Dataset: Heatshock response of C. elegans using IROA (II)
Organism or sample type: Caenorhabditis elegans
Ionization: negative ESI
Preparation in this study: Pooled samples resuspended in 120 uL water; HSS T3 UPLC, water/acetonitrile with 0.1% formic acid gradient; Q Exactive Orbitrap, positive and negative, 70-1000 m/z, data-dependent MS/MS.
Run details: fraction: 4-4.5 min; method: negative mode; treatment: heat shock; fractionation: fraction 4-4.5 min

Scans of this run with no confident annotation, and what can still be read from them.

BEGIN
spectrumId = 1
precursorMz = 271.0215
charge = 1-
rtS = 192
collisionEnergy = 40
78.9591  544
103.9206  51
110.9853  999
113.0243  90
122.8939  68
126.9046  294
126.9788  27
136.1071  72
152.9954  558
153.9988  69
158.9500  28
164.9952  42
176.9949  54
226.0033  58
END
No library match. No confident formula.

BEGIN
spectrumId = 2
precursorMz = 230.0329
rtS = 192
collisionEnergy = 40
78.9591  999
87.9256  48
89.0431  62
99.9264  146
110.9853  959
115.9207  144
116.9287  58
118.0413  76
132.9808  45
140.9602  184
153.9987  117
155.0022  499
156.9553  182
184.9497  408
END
Likely inorganic or metal-containing ion. Confidence 0.65.

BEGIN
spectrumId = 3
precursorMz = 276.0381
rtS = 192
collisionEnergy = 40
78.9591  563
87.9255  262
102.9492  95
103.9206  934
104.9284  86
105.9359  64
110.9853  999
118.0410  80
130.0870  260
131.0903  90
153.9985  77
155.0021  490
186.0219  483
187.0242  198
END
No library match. No confident formula.

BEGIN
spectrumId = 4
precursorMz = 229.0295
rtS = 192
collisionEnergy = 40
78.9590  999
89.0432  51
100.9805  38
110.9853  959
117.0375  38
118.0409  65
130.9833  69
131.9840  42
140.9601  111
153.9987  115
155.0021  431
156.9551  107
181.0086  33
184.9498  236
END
Likely inorganic or metal-containing ion. Confidence 0.65.

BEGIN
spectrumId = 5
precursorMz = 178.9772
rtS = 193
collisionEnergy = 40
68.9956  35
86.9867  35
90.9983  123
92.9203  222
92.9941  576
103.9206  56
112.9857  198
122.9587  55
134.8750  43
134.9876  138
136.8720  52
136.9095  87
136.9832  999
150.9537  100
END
Likely inorganic or metal-containing ion. Confidence 0.80. The spectrum may be mixed.

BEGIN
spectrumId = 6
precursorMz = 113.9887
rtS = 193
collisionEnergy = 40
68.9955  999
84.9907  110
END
[M-H]- of C2HF3O2, probably Trifluoroacetic acid, O=C(O)C(F)(F)F. Likely class: Carboxylic acids and derivatives. What was isolated is the M+1 isotope of that ion. Confidence 0.77.

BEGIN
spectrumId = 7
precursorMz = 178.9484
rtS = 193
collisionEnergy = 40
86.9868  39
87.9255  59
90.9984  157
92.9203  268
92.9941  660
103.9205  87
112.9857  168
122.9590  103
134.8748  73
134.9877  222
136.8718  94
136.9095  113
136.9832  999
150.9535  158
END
Likely inorganic or metal-containing ion. Confidence 0.80. The spectrum may be mixed.

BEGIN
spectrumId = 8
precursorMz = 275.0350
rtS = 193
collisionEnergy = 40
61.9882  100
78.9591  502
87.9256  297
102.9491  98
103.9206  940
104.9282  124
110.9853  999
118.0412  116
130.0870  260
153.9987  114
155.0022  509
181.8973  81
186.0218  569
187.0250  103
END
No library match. No confident formula.

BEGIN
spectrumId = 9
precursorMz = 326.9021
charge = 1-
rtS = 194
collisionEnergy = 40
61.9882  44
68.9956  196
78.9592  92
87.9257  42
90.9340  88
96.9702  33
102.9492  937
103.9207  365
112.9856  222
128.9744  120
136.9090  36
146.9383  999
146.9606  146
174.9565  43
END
Likely inorganic or metal-containing ion. Confidence 0.80.

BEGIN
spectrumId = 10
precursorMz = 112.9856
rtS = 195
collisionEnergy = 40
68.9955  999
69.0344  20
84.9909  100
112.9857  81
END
[M-H]- of C2HF3O2; a weak lead is Trifluoroacetic acid, O=C(O)C(F)(F)F or something close to it. Likely class: Carboxylic acids and derivatives. Confidence 0.52.
Chance of each structure for C2HF3O2 [M-H]-: 0.48 Trifluoroacetic acid, O=C(O)C(F)(F)F; 0.52 none of these
Peak formulas, by exact mass: m/z 68.9955 CF3- (CO2 lost); m/z 84.9909 CF3O- (CO lost); m/z 112.9857 C2F3O2- (precursor)

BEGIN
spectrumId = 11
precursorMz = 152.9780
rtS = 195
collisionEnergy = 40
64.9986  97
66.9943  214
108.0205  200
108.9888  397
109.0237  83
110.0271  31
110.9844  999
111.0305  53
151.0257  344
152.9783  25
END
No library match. No confident formula. Neutral losses: CO2 to 108.9888.

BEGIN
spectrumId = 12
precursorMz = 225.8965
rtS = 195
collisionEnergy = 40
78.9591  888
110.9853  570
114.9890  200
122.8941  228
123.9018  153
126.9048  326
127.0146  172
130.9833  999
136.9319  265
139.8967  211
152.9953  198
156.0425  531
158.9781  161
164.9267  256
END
Likely inorganic or metal-containing ion. Confidence 0.80.

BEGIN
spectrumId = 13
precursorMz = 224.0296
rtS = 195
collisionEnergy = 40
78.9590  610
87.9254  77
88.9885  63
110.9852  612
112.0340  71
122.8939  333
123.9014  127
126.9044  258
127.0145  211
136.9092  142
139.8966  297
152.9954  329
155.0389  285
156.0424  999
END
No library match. No confident formula.

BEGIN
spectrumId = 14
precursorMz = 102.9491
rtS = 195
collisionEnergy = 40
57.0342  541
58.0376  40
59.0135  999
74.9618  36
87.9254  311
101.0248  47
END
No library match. No confident formula. The spectrum may be mixed.

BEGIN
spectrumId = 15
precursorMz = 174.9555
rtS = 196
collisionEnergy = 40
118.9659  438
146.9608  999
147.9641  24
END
Reads as calcium adduct ion (CaC3H3O6-). Confidence 0.89.
